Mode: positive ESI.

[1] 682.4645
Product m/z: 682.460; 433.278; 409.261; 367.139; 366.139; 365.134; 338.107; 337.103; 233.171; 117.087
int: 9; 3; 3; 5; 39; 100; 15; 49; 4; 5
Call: Formula candidates: C41H64NO7+ (score 0.17, explains 81%). Retention time: 11.7 min.

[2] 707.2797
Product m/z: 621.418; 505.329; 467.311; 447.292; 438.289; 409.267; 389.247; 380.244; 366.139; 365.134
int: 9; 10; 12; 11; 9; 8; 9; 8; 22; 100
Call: Tentative composition C40H44NaO10+. Retention time: 13.0 min.

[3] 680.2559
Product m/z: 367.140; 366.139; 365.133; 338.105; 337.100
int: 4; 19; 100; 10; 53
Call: Formula candidates: C36H39N3NaO9+ (score 0.10, explains 69%). Retention time: 13.6 min.

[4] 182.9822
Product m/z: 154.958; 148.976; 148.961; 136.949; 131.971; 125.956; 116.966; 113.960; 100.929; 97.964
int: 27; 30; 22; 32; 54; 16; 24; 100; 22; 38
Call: Likely inorganic or metal-containing ion. Retention time: 13.7 min.

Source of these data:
Organism or sample type: Mus musculus
MS platform: maXis
Preparation in this study: Feces extracted overnight in 70:30 methanol-water, homogenized; C18 HPLC or UPLC with water-acetonitrile 0.1% formic acid gradient; Bruker maXis qTOF, positive-ion data-dependent MS/MS.
Strain: C57BL/6NHsd
Material: feces
Project: Letrozole Treated Mice Fecal Metabolome
